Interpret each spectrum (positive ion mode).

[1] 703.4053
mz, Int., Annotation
455.3519, 25, C30H47O3+
437.3421, 62, C30H45O2+
391.3359, 16, C29H43+
287.2014, 12, C19H27O2+
247.1696, 56, C16H23O2+
231.0506, 10, C9H11O7+
219.1750, 25, C15H23O+
203.1796, 47, C15H23+
201.1639, 90, C15H21+
191.1796, 100, C14H23+
189.1637, 30, C14H21+
187.1479, 24, C14H19+
175.1479, 11, C13H19+
161.1325, 10, C12H17+
145.0497, 10, C6H9O4+
135.1170, 14, C10H15+
133.1015, 11, C10H13+
127.0390, 28, C6H7O3+
119.0859, 16, C9H11+
109.0287, 14, C6H5O2+
95.0861, 16, C7H11+
85.0290, 23, C4H5O2+
Assignment: Tentative composition C39H59O11+. It comes off at 5.8 min.

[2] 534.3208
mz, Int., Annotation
534.3199, 43, C26H49NO8P+ precursor
516.3096, 10, C26H47NO7P+ (H2O lost)
334.0722, 3, 
334.0325, 7, 
262.2537, 3, 
258.1109, 2, 
257.7339, 2, 
234.1250, 3, 
184.0735, 93, C5H15NO4P+
104.1075, 100, C5H14NO+
89.9368, 2, 
86.0972, 8, C5H12N+
Assignment: Likely the lipid PC 18:2 (C26H48NO8P, [M+H]+). It comes off at 6.9 min.

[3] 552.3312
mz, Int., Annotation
552.3304, 16, C26H51NO9P+ precursor
534.3199, 7, C26H49NO8P+ (H2O lost)
452.2415, 6, C20H39NO8P+
334.0298, 2, 
333.9960, 3, 
184.0735, 100, C5H15NO4P+
104.1074, 65, C5H14NO+
86.0969, 5, C5H12N+
Assignment: Tentatively the lipid LPC 18:2;O2 (C26H50NO9P, [M+H]+). It comes off at 6.2 min.

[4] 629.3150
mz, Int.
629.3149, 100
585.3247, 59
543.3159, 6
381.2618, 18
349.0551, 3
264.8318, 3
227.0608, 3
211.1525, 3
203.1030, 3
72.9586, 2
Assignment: Losses from the precursor: CO2 to 585.3247, C3H2O3 to 543.3159. It comes off at 6.1 min.

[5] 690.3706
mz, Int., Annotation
576.3017, 29, C27H46NO12+
532.3098, 4, 
490.3003, 2, 
442.3131, 2, 
424.3060, 4, C24H42NO5+
328.2484, 100, C18H34NO4+
310.2381, 5, C18H32NO3+
230.1758, 3, 
212.1651, 3, 
127.0391, 2, 
116.1072, 9, 
86.0606, 13, 
Assignment: Tentative composition C33H56NO14+. This scan alone may not settle the call. It comes off at 6.1 min.

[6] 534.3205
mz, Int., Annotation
516.3091, 47, C26H47NO7P+ (H2O lost)
498.2984, 9, C26H45NO6P+ (2 H2O lost)
258.1103, 3, 
184.0735, 100, C5H15NO4P+
125.0000, 2, 
104.1074, 83, C5H14NO+
86.0970, 6, C5H12N+
Assignment: Likely the lipid PC 18:2 (C26H48NO8P, [M+H]+). It comes off at 6.5 min.

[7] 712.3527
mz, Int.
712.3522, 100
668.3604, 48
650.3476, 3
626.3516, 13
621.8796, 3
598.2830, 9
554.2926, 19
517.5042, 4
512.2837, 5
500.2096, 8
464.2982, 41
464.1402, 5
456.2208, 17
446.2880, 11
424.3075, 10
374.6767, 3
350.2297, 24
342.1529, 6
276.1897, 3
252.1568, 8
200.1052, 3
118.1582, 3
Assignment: Losses from the precursor: C3H2O3 to 626.3516. Ranked ion formulas (unconfirmed): C33H55NNaO14+, score 0.08. It comes off at 6.1 min.

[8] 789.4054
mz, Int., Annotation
455.3514, 42, C30H47O3+
437.3411, 100, C30H45O2+
419.3308, 10, C30H43O+
409.3477, 25, C29H45O+
391.3365, 30, C29H43+
335.0620, 17, C12H15O11+
317.0519, 24, C12H13O10+
287.2013, 16, C19H27O2+
247.1690, 51, C16H23O2+
231.0498, 22, C9H11O7+
219.1743, 23, C15H23O+
213.0398, 20, C9H9O6+
205.1954, 14, C15H25+
203.1794, 35, C15H23+
201.1640, 62, C15H21+
191.1797, 87, C14H23+
189.1644, 26, C14H21+
187.1482, 22, C14H19+
161.1321, 10, C12H17+
127.0394, 46, C6H7O3+
109.1013, 9, C8H13+
109.0289, 22, C6H5O2+
Assignment: Tentative composition C42H61O14+. It comes off at 6.1 min.

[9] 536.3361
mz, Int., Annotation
518.3245, 23, C26H49NO7P+ (H2O lost)
500.3144, 5, C26H47NO6P+ (2 H2O lost)
334.0344, 5, 
333.9952, 2, 
299.0614, 5, 
184.0735, 100, C5H15NO4P+
104.1075, 29, C5H14NO+
86.0972, 3, 
Assignment: Tentatively the lipid LPC 18:2;O (C26H50NO8P, [M+H]+). It comes off at 6.8 min.

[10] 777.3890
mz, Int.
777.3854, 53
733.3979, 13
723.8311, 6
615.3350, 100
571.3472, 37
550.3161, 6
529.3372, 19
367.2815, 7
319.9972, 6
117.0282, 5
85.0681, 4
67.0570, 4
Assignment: Losses from the precursor: CO2 to 733.3979, C6H10O5 to 615.3350. It comes off at 6.3 min.

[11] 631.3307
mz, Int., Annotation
631.3309, 66, C29H52NaO13+ precursor
613.3194, 5, C29H50NaO12+ (H2O lost)
587.3416, 16, C28H52NaO11+ (CO2 lost)
545.3315, 3, 
383.2770, 100, C20H40NaO5+
365.2654, 7, C20H38NaO4+
271.0439, 3, 
Assignment: Tentative composition C29H52NaO13+. Another ion of the same compound would help confirm this. It comes off at 5.8 min.

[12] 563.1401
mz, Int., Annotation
329.1929, 2, 
315.0864, 100, C17H15O6+
283.1512, 7, 
253.1409, 16, 
223.1301, 11, 
207.0990, 16, 
193.1198, 2, 
177.0884, 13, 
Assignment: Ion C26H27O14+, likely [M+H]+ of C26H26O14; structure open. It comes off at 6.1 min.

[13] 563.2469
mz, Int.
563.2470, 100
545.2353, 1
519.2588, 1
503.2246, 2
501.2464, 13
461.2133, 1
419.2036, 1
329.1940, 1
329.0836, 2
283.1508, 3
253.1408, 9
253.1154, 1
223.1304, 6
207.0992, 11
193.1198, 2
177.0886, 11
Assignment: Losses from the precursor: C2H4O2 to 503.2246. It comes off at 5.8 min.

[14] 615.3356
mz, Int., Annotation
615.3359, 100, C29H52NaO12+ precursor
597.3274, 18, C29H50NaO11+ (H2O lost)
571.3459, 48, C28H52NaO10+ (CO2 lost)
553.3363, 8, C28H50NaO9+ (CH2O3 lost)
529.3331, 5, 
367.2829, 3, C20H40NaO4+
302.1285, 3, 
235.1690, 9, C15H23O2+
217.1563, 2, C13H22NaO+
193.7856, 2, 
Assignment: Ion C29H52NaO12+, likely [M+Na]+ of C29H52O12; structure open. It comes off at 6.1 min.

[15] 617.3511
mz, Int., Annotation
617.3514, 100, C29H54NaO12+ precursor
599.3392, 12, C29H52NaO11+ (H2O lost)
585.2729, 2, 
573.3616, 44, C28H54NaO10+ (CO2 lost)
566.2642, 1, 
555.3505, 6, C28H52NaO9+ (CH2O3 lost)
531.3528, 8, 
527.1772, 1, 
513.3377, 2, 
492.2145, 5, 
464.2173, 4, 
460.1891, 9, 
442.1787, 2, 
432.1924, 2, 
416.2009, 1, 
371.1602, 3, 
369.2991, 6, 
369.1447, 4, 
351.2876, 1, 
339.1338, 5, 
337.1188, 4, 
289.0534, 3, C9H14NaO9+
Assignment: Ion C29H54NaO12+, likely [M+Na]+ of C29H54O12; structure open. It comes off at 5.9 min.

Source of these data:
Sample origin: Mucuna pruriens
Mass spectrometer: Orbitrap Fusion
Sample: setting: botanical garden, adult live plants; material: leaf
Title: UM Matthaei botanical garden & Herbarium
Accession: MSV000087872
